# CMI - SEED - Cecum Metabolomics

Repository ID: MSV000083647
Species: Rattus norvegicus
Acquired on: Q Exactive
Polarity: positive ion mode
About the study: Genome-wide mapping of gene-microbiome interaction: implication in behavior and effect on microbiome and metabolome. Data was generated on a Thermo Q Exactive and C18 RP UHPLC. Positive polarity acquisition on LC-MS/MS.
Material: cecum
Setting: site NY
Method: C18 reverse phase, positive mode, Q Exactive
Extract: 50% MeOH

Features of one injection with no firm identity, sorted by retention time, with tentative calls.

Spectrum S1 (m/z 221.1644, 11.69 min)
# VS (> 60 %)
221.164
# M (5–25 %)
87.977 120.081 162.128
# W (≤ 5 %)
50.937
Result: Ion formula C13H21N2O+; adduct and structure open.

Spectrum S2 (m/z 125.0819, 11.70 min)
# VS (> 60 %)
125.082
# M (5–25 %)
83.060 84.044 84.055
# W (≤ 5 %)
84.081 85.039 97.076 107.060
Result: Tentative composition C5H9N4+.

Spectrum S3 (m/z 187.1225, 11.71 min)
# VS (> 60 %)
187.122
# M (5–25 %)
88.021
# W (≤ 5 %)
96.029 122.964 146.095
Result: Tentative composition C12H15N2+. This scan alone may not settle the call.
